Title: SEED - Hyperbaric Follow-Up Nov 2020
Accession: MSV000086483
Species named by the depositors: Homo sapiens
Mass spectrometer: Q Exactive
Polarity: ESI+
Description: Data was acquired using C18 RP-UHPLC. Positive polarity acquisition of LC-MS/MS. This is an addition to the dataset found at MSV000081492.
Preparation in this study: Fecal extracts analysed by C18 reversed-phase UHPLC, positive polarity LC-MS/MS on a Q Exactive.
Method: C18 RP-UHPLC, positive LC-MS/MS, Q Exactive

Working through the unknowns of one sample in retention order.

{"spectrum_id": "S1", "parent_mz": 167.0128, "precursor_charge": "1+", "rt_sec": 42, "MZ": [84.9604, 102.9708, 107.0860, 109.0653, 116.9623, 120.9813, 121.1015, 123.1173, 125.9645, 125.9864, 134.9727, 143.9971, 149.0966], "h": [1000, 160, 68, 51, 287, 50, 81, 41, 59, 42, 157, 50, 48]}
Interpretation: No confident formula. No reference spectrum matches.

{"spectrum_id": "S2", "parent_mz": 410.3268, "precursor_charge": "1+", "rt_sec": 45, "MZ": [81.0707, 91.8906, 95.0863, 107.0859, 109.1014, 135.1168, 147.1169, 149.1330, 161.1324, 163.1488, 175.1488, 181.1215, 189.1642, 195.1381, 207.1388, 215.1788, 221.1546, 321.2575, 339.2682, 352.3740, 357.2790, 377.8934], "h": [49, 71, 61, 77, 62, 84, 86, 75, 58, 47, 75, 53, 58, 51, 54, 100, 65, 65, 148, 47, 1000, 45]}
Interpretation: Likely Hyodeoxycholic acid, CC(CCC(=O)O)C1CCC2C3CC(O)C4CC(O)CCC4(C)C3CCC12C or a close isomer (C24H40O4, [M+NH4]+).
Chance of each structure for C24H40O4 [M+NH4]+: CC(CCC(=O)O)C1CCC2C3CCC4CC(O)CCC4(C)C3C(O)CC12C: 9%; Hyodeoxycholic acid, CC(CCC(=O)O)C1CCC2C3CC(O)C4CC(O)CCC4(C)C3CCC12C: 9%; ChenoDeoxyCholic acid, CC(CCC(=O)O)C1CCC2C3C(O)CC4CC(O)CCC4(C)C3CCC12C: 6%; Deoxycholic acid, CC(CCC(=O)O)C1CCC2C3CCC4CC(O)CCC4(C)C3CC(O)C12C: 4%; CC(CCC(=O)O)C1CCC2C3CCC4(O)CC(O)CCC4(C)C3CCC12C: 4%; other: 68%
Fragment ions: 81.0707 = C6H9+; 95.0863 = C7H11+; 107.0859 = C8H11+; 109.1014 = C8H13+; 135.1168 = C10H15+; 147.1169 = C11H15+; 149.1330 = C11H17+; 161.1324 = C12H17+; 163.1488 = C12H19+; 175.1488 = C13H19+; 189.1642 = C14H21+; 195.1381 = C12H19O2+; 207.1388 = C13H19O2+; 221.1546 = C14H21O2+; 339.2682 = C24H35O+ (H9NO3 lost); 357.2790 = C24H37O2+ (2 H2O + NH3 lost)

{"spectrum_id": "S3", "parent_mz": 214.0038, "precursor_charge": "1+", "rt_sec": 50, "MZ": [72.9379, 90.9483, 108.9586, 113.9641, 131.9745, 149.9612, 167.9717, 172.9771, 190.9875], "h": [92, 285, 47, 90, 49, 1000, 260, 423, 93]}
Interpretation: Reads as inorganic or metal-containing ion.

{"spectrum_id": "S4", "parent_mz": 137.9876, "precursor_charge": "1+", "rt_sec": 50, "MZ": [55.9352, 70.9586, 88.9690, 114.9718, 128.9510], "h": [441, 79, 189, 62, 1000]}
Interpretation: Reads as inorganic or metal-containing ion.

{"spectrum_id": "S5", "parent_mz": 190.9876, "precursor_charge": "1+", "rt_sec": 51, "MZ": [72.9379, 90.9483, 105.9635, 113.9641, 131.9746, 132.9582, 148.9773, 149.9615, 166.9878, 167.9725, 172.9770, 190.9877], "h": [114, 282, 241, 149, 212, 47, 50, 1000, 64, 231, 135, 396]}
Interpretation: Reads as inorganic or metal-containing ion.

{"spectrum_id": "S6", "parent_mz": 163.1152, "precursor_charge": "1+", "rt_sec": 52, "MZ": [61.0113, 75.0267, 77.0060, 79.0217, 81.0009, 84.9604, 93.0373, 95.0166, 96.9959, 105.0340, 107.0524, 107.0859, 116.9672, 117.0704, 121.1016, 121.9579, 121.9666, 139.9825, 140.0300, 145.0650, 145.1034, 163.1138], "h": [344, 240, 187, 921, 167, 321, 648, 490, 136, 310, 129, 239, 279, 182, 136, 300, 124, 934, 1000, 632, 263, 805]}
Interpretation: Neutral losses: C4H8 to 107.0524. No confident formula. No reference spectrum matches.

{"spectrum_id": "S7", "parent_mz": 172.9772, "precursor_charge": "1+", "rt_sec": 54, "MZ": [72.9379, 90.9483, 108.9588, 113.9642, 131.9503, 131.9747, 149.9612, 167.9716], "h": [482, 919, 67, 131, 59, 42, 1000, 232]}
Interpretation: Reads as inorganic or metal-containing ion.

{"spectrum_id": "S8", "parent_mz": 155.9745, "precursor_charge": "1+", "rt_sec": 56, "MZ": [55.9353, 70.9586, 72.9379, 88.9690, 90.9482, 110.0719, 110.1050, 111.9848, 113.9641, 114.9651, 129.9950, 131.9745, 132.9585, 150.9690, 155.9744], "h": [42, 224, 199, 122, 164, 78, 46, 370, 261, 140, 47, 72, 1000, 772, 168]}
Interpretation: Reads as inorganic or metal-containing ion.

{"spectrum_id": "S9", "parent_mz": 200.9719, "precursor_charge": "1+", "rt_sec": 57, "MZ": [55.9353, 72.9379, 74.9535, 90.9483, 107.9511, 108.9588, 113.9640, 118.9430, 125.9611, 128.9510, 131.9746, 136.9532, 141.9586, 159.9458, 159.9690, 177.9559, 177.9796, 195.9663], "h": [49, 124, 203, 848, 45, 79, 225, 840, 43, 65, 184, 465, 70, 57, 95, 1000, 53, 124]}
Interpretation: Reads as inorganic or metal-containing ion.

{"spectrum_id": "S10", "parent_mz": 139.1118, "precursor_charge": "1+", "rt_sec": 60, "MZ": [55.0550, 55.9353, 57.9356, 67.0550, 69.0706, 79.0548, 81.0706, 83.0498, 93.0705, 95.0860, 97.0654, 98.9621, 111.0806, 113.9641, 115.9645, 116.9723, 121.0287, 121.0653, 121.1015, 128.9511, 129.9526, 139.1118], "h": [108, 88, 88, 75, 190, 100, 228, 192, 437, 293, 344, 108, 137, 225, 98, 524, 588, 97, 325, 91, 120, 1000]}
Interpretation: Composition C9H15O+; not identified further.
Fragment ions: 55.0550 = C4H7+ (C5H8O lost); 67.0550 = C5H7+ (C4H8O lost); 69.0706 = C5H9+ (C4H6O lost); 79.0548 = C6H7+ (C3H8O lost); 81.0706 = C6H9+ (C3H6O lost); 83.0498 = C5H7O+ (C4H8 lost); 93.0705 = C7H9+ (C2H6O lost); 95.0860 = C7H11+ (C2H4O lost); 97.0654 = C6H9O+ (C3H6 lost); 111.0806 = C7H11O+ (C2H4 lost); 121.1015 = C9H13+ (H2O lost); 139.1118 = C9H15O+ precursor

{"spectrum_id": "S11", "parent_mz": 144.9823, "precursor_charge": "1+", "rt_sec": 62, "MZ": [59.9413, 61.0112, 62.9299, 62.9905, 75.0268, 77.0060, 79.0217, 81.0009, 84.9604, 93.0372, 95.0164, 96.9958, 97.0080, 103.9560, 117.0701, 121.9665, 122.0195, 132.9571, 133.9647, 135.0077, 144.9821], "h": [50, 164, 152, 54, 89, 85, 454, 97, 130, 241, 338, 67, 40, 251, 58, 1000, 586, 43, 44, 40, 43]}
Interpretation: Neutral losses: C2H4O2 to 84.9604. No confident formula. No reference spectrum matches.

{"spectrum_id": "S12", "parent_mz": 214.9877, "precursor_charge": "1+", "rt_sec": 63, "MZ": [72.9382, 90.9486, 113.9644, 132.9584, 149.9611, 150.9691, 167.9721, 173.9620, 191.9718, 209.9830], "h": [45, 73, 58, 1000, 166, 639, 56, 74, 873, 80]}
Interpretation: Reads as inorganic or metal-containing ion.

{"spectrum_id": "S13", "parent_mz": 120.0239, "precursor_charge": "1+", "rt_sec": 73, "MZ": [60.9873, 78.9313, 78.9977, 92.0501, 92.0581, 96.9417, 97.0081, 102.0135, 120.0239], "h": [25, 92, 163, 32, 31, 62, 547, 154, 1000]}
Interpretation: Neutral losses: H2O to 102.0135. No confident formula. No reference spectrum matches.

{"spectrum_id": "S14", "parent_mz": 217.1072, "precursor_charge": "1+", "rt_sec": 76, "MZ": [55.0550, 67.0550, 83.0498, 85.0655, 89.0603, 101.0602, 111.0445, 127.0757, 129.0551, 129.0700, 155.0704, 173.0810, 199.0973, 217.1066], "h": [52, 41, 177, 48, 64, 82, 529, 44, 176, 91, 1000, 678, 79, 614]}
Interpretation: [M+H]+ of C10H16O5; a weak lead is Lactone G (AA-DEG), O=C1CCCCC(=O)OCCOCCO1 or something close to it.
Chance of each structure for C10H16O5 [M+H]+: Lactone G (AA-DEG), O=C1CCCCC(=O)OCCOCCO1: 46%; other: 54%
Fragment ions: 55.0550 = C4H7+; 67.0550 = C5H7+; 83.0498 = C5H7O+; 85.0655 = C5H9O+; 89.0603 = C4H9O2+; 101.0602 = C5H9O2+; 111.0445 = C6H7O2+; 127.0757 = C7H11O2+ (C3H6O3 lost); 129.0551 = C6H9O3+ (C4H8O2 lost); 155.0704 = C8H11O3+ (C2H6O2 lost); 173.0810 = C8H13O4+ (C2H4O lost); 199.0973 = C10H15O4+ (H2O lost); 217.1066 = C10H17O5+ precursor

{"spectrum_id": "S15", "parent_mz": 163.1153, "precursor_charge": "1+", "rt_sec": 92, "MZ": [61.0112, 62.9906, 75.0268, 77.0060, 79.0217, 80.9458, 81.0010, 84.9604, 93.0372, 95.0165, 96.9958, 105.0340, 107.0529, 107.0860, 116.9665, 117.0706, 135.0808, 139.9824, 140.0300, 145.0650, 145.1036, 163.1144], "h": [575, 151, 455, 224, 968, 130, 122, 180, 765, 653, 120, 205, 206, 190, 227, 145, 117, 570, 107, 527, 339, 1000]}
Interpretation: Ion C8H19OS+, likely [M+H]+ of C8H18OS; structure open.

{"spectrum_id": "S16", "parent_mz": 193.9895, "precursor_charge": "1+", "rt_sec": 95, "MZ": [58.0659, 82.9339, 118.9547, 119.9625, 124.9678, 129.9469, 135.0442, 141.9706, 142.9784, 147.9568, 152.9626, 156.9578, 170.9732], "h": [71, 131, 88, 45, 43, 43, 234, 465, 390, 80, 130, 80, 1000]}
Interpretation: Reads as inorganic or metal-containing ion.

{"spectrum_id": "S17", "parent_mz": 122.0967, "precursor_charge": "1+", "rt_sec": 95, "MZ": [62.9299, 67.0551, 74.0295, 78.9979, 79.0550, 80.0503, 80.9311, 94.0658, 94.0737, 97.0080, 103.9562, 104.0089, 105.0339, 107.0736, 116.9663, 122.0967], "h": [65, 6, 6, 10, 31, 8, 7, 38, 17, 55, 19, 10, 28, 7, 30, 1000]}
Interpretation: Ion formula probably C8H12N+. The call may need more than this one scan.

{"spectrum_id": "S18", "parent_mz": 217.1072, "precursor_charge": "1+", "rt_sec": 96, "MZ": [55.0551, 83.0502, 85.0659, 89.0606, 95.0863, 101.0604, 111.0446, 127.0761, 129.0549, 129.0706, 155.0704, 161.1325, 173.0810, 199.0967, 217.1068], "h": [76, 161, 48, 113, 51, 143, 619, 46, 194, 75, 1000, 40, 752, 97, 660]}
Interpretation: [M+H]+ of C10H16O5; a weak lead is Lactone G (AA-DEG), O=C1CCCCC(=O)OCCOCCO1 or something close to it.
Chance of each structure for C10H16O5 [M+H]+: Lactone G (AA-DEG), O=C1CCCCC(=O)OCCOCCO1: 46%; other: 54%
Fragment ions: 55.0551 = C4H7+; 83.0502 = C5H7O+; 85.0659 = C5H9O+; 89.0606 = C4H9O2+; 95.0863 = C7H11+; 101.0604 = C5H9O2+; 111.0446 = C6H7O2+; 127.0761 = C7H11O2+ (C3H6O3 lost); 129.0549 = C6H9O3+ (C4H8O2 lost); 155.0704 = C8H11O3+ (C2H6O2 lost); 173.0810 = C8H13O4+ (C2H4O lost); 199.0967 = C10H15O4+ (H2O lost); 217.1068 = C10H17O5+ precursor

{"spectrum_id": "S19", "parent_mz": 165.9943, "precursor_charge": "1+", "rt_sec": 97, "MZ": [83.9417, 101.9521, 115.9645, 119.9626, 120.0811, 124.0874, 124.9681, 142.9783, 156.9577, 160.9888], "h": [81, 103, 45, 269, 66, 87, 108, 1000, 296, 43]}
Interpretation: Reads as inorganic or metal-containing ion.

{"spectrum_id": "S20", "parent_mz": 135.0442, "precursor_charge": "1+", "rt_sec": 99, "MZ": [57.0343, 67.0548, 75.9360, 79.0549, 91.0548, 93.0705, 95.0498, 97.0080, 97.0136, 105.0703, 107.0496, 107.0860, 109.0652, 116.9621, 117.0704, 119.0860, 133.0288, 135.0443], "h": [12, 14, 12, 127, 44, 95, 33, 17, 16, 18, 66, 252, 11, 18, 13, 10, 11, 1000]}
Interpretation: Composition C8H7O2+; not identified further.

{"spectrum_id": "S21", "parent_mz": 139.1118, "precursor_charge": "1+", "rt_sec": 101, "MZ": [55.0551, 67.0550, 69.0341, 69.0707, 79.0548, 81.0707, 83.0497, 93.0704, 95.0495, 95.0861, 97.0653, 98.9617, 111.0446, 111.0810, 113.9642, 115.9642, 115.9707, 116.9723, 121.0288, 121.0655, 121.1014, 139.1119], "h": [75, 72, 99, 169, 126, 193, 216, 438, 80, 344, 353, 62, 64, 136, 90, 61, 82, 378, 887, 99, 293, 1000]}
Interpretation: Composition C9H15O+; not identified further.
Chance of each structure for C9H14O [M+H]+: 2,4-Nonadienal, CCCCC=CC=CC=O: 25%; other: 75%
Fragment ions: 55.0551 = C4H7+ (C5H8O lost); 67.0550 = C5H7+ (C4H8O lost); 69.0341 = C4H5O+ (C5H10 lost); 69.0707 = C5H9+ (C4H6O lost); 79.0548 = C6H7+ (C3H8O lost); 81.0707 = C6H9+ (C3H6O lost); 83.0497 = C5H7O+ (C4H8 lost); 93.0704 = C7H9+ (C2H6O lost); 95.0495 = C6H7O+ (C3H8 lost); 95.0861 = C7H11+ (C2H4O lost); 97.0653 = C6H9O+ (C3H6 lost); 111.0810 = C7H11O+ (C2H4 lost); 121.1014 = C9H13+ (H2O lost); 139.1119 = C9H15O+ precursor

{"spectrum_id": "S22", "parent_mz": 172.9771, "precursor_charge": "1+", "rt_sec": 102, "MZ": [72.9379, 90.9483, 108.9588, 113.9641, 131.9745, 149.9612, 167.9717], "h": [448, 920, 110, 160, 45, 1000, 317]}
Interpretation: Reads as inorganic or metal-containing ion.
